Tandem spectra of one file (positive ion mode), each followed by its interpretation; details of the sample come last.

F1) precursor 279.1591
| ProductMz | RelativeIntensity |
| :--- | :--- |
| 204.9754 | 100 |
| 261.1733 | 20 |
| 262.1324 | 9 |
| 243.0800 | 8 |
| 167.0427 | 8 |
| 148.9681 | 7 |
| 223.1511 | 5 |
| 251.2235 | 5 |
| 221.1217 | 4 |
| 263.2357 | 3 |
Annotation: Ion formula C16H23O4+; adduct and structure open. A better scan would help confirm this. It comes off at 71 s.

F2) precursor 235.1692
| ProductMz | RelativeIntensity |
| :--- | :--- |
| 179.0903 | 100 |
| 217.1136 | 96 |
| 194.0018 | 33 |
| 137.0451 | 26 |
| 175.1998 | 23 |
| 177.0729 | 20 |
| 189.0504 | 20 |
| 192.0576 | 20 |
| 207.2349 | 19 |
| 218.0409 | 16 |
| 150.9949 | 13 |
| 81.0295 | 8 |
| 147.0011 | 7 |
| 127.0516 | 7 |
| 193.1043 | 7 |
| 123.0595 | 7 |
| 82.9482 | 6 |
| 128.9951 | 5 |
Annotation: Tentative composition C15H23O2+. A better scan would help confirm this. Some main peaks are unassigned, so the spectrum may be mixed. It comes off at 77 s.

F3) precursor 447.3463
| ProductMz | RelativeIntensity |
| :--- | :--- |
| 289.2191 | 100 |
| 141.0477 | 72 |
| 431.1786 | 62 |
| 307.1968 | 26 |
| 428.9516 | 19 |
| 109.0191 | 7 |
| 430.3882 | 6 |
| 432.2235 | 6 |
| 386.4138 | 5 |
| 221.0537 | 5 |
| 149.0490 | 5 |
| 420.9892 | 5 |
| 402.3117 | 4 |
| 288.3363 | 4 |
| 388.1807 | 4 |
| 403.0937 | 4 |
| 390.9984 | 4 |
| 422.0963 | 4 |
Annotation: Tentative composition C28H47O4+. A better scan would help confirm this. Some main peaks are unassigned, so the spectrum may be mixed. It comes off at 78 s.

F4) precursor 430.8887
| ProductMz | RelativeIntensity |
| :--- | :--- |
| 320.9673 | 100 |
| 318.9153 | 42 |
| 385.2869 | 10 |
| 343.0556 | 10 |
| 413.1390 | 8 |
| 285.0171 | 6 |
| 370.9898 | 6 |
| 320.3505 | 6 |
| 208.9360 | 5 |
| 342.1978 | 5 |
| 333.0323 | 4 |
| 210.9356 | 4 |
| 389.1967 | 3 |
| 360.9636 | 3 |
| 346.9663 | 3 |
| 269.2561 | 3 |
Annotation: Reads as inorganic or metal-containing ion. A better scan would help confirm this. Estimated probability 0.77. It comes off at 81 s.

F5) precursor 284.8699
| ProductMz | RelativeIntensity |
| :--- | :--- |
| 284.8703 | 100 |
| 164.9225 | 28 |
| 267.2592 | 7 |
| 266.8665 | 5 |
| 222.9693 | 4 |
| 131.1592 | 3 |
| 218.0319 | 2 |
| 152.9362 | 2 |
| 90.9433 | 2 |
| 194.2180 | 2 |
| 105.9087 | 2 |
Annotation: Reads as inorganic or metal-containing ion. Estimated probability 0.65. It comes off at 83 s.

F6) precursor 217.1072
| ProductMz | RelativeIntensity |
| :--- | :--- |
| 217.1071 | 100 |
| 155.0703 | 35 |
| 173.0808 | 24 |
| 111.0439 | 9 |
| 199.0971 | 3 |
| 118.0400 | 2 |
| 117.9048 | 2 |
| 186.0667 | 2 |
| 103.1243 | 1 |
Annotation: Tentative formulas, best first: C10H17O5+ (75% of fragment height). Top candidate: [M+H]+ of C10H16O5. If C10H17O5+: fragment formulas: 173.0808 C8H13O4+, 155.0703 C8H11O3+. It comes off at 85 s.

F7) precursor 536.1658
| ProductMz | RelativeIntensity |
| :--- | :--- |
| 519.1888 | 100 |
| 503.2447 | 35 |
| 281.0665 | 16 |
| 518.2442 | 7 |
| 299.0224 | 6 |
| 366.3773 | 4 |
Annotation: Reads as siloxane background ion. A better scan would help confirm this. Estimated probability 0.83. It comes off at 89 s.

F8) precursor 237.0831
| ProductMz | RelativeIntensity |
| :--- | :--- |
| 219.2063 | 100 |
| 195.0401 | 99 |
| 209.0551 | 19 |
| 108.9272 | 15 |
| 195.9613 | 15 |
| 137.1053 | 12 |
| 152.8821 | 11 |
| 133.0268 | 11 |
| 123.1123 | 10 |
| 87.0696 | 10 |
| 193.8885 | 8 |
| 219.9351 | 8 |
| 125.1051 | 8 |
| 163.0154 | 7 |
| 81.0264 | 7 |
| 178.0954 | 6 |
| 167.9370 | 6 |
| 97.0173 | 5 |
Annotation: Likely calcium adduct ion: CaC8H21O3S+. A better scan would help confirm this. Estimated probability 0.91. It comes off at 90 s.

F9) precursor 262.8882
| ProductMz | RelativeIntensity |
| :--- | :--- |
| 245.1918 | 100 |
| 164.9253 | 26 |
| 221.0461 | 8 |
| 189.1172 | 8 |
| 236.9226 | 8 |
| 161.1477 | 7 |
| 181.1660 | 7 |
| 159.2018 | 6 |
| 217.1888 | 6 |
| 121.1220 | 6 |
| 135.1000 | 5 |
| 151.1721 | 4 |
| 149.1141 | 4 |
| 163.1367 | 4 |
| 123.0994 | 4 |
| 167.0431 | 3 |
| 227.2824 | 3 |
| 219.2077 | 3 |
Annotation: Reads as inorganic or metal-containing ion. A better scan would help confirm this. Estimated probability 0.78. It comes off at 93 s.

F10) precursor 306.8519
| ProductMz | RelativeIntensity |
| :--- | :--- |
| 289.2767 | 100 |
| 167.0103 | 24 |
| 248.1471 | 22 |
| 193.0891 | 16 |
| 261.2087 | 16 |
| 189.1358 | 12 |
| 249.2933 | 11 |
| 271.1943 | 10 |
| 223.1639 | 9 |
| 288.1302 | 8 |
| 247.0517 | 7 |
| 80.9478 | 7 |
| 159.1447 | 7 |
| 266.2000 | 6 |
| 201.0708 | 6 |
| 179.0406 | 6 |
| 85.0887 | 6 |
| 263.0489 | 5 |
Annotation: Reads as inorganic or metal-containing ion. A better scan would help confirm this. Estimated probability 0.78. It comes off at 94 s.

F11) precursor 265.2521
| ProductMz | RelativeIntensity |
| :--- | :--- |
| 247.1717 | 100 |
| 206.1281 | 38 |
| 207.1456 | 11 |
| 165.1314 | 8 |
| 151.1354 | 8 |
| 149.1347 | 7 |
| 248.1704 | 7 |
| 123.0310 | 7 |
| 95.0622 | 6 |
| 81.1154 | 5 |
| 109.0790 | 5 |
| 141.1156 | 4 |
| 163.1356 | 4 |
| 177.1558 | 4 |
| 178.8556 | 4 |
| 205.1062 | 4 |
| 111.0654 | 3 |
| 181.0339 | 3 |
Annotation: Ion formula C18H33O+; adduct and structure open. A better scan would help confirm this. Some main peaks are unassigned, so the spectrum may be mixed. It comes off at 97 s.

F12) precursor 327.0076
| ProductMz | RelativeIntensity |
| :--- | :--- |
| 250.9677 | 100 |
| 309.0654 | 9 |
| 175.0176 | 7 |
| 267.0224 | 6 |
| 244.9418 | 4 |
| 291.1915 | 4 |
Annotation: Ion formula C9H19Cl3O4P+; adduct and structure open. A better scan would help confirm this. Some main peaks are unassigned, so the spectrum may be mixed. It comes off at 98 s.

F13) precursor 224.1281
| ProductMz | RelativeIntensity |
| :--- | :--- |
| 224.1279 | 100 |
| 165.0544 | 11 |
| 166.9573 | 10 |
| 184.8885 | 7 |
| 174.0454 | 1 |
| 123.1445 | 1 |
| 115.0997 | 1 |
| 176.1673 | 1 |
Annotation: Tentative composition C12H18NO3+. A better scan would help confirm this. It comes off at 103 s.

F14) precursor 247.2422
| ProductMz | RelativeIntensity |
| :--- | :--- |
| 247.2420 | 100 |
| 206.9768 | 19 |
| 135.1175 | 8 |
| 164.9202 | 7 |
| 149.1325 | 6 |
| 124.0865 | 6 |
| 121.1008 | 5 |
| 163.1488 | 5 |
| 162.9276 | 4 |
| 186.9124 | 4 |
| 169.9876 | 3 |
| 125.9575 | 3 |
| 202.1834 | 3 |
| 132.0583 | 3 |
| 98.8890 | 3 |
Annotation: By mass alone: 149.1325 C11H17+, 121.1008 C9H13+. It comes off at 112 s.

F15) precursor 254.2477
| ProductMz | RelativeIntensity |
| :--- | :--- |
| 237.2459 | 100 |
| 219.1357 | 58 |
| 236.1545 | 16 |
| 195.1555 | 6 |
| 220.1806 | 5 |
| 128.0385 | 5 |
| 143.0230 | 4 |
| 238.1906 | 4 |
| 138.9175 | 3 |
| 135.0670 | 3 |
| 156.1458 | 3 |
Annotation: Tentative composition C16H32NO+. Estimated probability 0.53. It comes off at 117 s.

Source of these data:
Organism or sample type: Homo sapiens
MS platform: LTQ Orbitrap Velos
Time: 18 hours
Material: Calu-3 2B4 cells
Treatment: mock infection
Method: lipidomics, positive mode
Study: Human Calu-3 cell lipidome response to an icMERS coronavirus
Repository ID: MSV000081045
